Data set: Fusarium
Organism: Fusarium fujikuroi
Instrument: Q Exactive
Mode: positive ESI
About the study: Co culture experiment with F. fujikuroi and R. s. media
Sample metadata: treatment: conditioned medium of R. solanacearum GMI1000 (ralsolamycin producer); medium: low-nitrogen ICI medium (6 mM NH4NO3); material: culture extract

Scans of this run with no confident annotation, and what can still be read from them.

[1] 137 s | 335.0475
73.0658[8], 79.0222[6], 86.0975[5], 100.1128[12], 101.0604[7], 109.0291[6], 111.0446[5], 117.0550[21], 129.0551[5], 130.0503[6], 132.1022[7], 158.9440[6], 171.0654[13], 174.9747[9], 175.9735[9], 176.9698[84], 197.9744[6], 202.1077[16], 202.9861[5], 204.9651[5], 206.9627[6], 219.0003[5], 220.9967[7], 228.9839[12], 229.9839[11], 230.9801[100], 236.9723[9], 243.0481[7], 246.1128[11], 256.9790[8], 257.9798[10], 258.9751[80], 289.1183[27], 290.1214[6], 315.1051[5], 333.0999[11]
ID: Fragments with one fitting formula: 130.0503 C5H8NO3+, 129.0551 C6H9O3+, 117.0550 C5H9O3+, 111.0446 C6H7O2+, 109.0291 C6H5O2+, 101.0604 C5H9O2+, 100.1128 C6H14N+, 86.0975 C5H12N+, 73.0658 C4H9O+. Tentative formulas, best first: C10H15N4O5S2+ (score 0.14, explains 68%). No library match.

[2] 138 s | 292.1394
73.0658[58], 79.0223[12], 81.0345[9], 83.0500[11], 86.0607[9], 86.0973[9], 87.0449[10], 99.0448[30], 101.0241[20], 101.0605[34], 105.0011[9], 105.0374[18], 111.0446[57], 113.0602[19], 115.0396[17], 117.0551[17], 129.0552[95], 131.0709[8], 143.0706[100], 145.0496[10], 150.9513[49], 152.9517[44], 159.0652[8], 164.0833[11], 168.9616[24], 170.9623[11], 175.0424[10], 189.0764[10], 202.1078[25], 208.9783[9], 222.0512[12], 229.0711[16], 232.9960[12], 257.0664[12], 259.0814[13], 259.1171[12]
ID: Likely formula C12H21NO7 ([M+H]+, ion C12H22NO7+). This scan alone may not settle the call. Confidence 0.78.
Fragment ions: 73.0658 C4H9O+; 81.0345 C5H5O+; 83.0500 C5H7O+; 86.0607 C4H8NO+; 86.0973 C5H12N+; 87.0449 C4H7O2+; 99.0448 C5H7O2+; 101.0241 C4H5O3+; 101.0605 C5H9O2+; 111.0446 C6H7O2+; 113.0602 C6H9O2+; 115.0396 C5H7O3+; 117.0551 C5H9O3+; 129.0552 C6H9O3+; 131.0709 C6H11O3+; 143.0706 C7H11O3+; 145.0496 C6H9O4+; 159.0652 C7H11O4+; 164.0833 C10H12O2+•; 189.0764 C8H13O5+; 202.1078 C9H16NO4+ (loss of C3H6O3); 229.0711 C10H13O6+ (loss of C2H9NO)

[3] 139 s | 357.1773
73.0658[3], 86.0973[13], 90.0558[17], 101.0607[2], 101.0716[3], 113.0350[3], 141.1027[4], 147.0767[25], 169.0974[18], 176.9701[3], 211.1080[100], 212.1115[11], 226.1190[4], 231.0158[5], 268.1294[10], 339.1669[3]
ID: Fragments with one fitting formula: 147.0767 C5H11N2O3+, 90.0558 C3H8NO2+, 86.0973 C5H12N+. Tentative formulas, best first: C15H25N4O6+ (score 0.28, explains 85%); C13H30N2O7P+ (score 0.16, explains 70%). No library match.

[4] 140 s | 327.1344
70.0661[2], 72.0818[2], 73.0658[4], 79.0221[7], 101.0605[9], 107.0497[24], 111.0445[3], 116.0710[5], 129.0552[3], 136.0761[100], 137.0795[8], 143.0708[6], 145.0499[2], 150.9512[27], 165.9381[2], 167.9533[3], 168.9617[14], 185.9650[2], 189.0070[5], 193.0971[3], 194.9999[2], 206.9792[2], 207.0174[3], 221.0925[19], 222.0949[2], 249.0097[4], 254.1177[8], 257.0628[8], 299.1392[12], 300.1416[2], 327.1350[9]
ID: Fragments with one fitting formula: 143.0708 C7H11O3+, 136.0761 C8H10NO+, 107.0497 C7H7O+, 101.0605 C5H9O2+. Possible markers: 136.0761 (tyrosine immonium). Tentative formulas, best first: C18H19N2O4+ (score 0.30, explains 64%). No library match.

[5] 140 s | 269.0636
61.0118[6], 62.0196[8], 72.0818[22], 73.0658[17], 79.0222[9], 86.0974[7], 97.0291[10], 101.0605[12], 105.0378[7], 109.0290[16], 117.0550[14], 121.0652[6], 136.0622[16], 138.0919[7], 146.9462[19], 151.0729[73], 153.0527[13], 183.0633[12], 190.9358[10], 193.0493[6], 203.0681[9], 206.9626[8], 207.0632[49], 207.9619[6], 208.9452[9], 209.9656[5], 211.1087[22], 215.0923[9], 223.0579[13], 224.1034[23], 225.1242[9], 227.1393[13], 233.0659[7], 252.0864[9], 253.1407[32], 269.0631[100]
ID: Neutral losses: CH2O2 to 223.0579, C3H2O3 to 183.0633. Fragments with one fitting formula: 117.0550 C5H9O3+, 109.0290 C6H5O2+, 101.0605 C5H9O2+, 97.0291 C5H5O2+, 73.0658 C4H9O+. No formula scored well. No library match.

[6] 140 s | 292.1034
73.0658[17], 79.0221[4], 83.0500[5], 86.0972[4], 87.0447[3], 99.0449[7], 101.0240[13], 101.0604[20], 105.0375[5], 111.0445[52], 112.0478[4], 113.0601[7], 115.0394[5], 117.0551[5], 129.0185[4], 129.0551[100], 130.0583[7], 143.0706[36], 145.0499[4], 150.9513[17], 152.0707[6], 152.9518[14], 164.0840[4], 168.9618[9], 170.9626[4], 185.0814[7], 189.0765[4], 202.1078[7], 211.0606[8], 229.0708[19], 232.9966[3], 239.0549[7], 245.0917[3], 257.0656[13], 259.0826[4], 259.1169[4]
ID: Fragments with one fitting formula: 129.0551 C6H9O3+, 117.0551 C5H9O3+, 113.0601 C6H9O2+, 111.0445 C6H7O2+, 101.0604 C5H9O2+, 101.0240 C4H5O3+, 99.0449 C5H7O2+, 73.0658 C4H9O+. Tentative formulas, best first: C11H18NO8+ (score 0.49, explains 82%). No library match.

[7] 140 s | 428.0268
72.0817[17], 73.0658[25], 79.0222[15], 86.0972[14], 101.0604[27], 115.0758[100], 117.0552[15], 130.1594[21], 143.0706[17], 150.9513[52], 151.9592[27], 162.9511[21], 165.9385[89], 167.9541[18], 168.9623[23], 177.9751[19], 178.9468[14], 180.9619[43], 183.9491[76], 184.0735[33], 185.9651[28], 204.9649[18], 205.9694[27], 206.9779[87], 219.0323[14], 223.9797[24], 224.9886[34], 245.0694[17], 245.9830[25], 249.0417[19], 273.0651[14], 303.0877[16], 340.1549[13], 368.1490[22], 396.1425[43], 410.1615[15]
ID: Reads as inorganic or metal-containing ion. Confidence 0.80.

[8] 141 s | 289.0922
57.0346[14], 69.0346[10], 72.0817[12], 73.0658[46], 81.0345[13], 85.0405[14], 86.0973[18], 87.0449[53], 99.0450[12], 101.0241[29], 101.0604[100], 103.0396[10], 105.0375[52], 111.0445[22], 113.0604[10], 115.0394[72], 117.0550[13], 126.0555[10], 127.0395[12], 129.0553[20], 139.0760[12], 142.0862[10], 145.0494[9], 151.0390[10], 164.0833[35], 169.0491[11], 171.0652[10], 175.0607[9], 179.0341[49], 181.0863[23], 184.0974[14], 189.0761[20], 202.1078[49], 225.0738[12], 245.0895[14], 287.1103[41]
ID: Neutral losses: C6H10O5 to 127.0395, C6H8O6 to 113.0604. Fragments with one fitting formula: 129.0553 C6H9O3+, 127.0395 C6H7O3+, 126.0555 C6H8NO2+, 117.0550 C5H9O3+, 115.0394 C5H7O3+, 113.0604 C6H9O2+, 111.0445 C6H7O2+, 103.0396 C4H7O3+, 101.0604 C5H9O2+, 101.0241 C4H5O3+, 99.0450 C5H7O2+, 87.0449 C4H7O2+, 86.0973 C5H12N+, 85.0405 C3H5N2O+, 81.0345 C5H5O+, 73.0658 C4H9O+, 72.0817 C4H10N+. Possible markers: 86.0973 (leucine or isoleucine immonium). No formula scored well. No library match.

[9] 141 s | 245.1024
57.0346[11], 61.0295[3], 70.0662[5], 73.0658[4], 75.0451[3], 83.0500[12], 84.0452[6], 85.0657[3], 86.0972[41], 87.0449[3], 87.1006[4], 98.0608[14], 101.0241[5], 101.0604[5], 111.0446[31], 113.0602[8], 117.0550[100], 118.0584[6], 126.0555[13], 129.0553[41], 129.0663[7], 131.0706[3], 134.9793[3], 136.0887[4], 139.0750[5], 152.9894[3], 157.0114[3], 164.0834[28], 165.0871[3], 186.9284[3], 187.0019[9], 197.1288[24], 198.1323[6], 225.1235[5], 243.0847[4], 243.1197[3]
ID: Neutral losses: C6H10O5 to 83.0500. Fragments with one fitting formula: 129.0663 C5H9N2O2+, 129.0553 C6H9O3+, 126.0555 C6H8NO2+, 117.0550 C5H9O3+, 113.0602 C6H9O2+, 111.0446 C6H7O2+, 101.0604 C5H9O2+, 98.0608 C5H8NO+, 86.0972 C5H12N+, 84.0452 C4H6NO+, 83.0500 C5H7O+, 70.0662 C4H8N+. Possible markers: 86.0972 (leucine or isoleucine immonium). No formula scored well. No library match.

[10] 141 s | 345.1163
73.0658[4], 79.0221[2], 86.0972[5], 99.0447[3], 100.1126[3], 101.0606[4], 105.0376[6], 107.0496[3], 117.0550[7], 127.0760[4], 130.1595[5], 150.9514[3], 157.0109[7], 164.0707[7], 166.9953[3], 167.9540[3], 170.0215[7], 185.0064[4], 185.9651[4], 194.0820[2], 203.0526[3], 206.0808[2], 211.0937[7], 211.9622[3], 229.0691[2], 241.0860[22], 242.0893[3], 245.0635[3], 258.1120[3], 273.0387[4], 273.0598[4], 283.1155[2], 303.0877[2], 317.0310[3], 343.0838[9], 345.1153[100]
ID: Probably not a sample metabolite as such: calcium adduct ion, CaC13H25N2O4S+. Confidence 0.53.

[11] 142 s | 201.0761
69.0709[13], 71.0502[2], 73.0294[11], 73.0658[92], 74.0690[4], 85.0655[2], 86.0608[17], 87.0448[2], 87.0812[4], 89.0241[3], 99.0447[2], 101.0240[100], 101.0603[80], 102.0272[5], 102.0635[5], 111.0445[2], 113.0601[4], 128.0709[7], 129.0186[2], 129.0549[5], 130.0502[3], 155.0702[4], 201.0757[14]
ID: Ion formula probably C9H13O5+. This scan alone may not settle the call. Confidence 0.75.
Fragment ions: 69.0709 C5H9+; 73.0294 C3H5O2+; 73.0658 C4H9O+; 101.0240 C4H5O3+; 101.0603 C5H9O2+; 129.0549 C6H9O3+ (loss of C3H4O2); 155.0702 C8H11O3+ (loss of CH2O2); 201.0757 precursor

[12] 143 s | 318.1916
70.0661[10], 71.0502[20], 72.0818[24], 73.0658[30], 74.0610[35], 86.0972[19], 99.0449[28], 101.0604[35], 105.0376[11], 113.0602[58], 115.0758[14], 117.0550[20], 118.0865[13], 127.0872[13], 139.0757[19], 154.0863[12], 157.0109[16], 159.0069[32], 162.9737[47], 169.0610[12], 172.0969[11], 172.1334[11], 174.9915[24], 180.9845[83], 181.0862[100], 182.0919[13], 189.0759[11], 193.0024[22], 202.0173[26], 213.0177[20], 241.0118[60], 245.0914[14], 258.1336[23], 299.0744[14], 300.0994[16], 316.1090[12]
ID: Neutral losses: C6H10O4 to 172.1334. Fragments with one fitting formula: 127.0872 C6H11N2O+, 118.0865 C5H12NO2+, 117.0550 C5H9O3+, 115.0758 C6H11O2+, 113.0602 C6H9O2+, 101.0604 C5H9O2+, 99.0449 C5H7O2+, 86.0972 C5H12N+, 74.0610 C3H8NO+, 73.0658 C4H9O+, 72.0818 C4H10N+, 71.0502 C4H7O+, 70.0661 C4H8N+. Possible markers: 86.0972 (leucine or isoleucine immonium). No formula scored well. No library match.

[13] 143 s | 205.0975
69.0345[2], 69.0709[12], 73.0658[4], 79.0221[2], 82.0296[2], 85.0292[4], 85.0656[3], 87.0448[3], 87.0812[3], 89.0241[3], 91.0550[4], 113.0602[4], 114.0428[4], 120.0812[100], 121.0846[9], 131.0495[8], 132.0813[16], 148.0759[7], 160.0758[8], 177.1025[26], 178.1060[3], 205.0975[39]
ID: [M+H]+ of C11H12N2O2; a weak lead is O=C1CNC(=O)C(Cc2ccccc2)N1 or something close to it. Confidence 0.55.
Structure candidates for C11H12N2O2 [M+H]+, most likely first: O=C1CNC(=O)C(Cc2ccccc2)N1 55%; other 45%
Fragment ions: 69.0709 C5H9+; 120.0812 C8H10N+ (loss of C3H3NO2); 131.0495 C9H7O+ (loss of C2H6N2O); 132.0813 C9H10N+ (loss of C2H3NO2); 148.0759 C9H10NO+ (loss of C2H3NO); 160.0758 C10H10NO+ (loss of CH3NO); 177.1025 C10H13N2O+ (loss of CO)

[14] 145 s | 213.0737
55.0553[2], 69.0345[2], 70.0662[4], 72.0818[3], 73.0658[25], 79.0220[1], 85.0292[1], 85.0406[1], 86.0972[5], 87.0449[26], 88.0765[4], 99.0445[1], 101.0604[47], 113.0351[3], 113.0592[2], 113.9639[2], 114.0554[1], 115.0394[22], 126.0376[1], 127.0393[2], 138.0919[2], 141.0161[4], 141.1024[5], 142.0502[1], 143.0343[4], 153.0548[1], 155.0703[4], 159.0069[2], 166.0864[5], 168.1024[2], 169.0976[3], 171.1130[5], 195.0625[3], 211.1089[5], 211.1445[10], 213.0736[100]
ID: Fragments with one fitting formula: 115.0394 C5H7O3+, 101.0604 C5H9O2+, 87.0449 C4H7O2+, 73.0658 C4H9O+. No formula scored well. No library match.

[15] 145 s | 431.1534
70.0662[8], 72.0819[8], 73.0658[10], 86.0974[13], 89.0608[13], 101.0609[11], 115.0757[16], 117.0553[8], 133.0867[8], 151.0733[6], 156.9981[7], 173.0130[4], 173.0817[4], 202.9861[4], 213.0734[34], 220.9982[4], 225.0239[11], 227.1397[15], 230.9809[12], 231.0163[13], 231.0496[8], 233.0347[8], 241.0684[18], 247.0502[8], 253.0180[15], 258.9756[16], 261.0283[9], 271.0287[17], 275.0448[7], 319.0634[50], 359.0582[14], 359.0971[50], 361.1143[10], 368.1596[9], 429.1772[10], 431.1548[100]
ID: Reads as metal adduct ion. Confidence 0.60.

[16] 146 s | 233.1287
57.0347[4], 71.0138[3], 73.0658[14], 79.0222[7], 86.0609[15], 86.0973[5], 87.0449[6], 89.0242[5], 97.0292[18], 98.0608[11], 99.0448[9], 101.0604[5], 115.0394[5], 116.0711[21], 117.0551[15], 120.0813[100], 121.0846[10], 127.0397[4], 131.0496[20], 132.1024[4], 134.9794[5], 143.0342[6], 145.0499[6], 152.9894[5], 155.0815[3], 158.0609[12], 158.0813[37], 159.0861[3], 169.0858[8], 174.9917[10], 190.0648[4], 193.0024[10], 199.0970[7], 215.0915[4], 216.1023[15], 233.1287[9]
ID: Likely formula C13H16N2O2 ([M+H]+, ion C13H17N2O2+). Confidence 0.84.
Structure candidates for C13H16N2O2 [M+H]+, most likely first: NC(Cc1ccccc1)C(=O)N1CCCC1=O (in silico) 8%; 3-benzyl-1,6-dimethylpiperazine-2,5-dione, CC1C(=O)NC(Cc2ccccc2)C(=O)N1C 3%; other 89%
Fragment ions: 57.0347 C3H5O+; 73.0658 C4H9O+; 86.0609 C4H8NO+; 86.0973 C5H12N+; 87.0449 C4H7O2+; 97.0292 C5H5O2+; 98.0608 C5H8NO+; 99.0448 C5H7O2+; 101.0604 C5H9O2+; 116.0711 C5H10NO2+; 120.0813 C8H10N+; 131.0496 C9H7O+; 158.0609 C10H8NO+ (loss of C3H9NO); 216.1023 C13H14NO2+ (loss of NH3); 233.1287 precursor
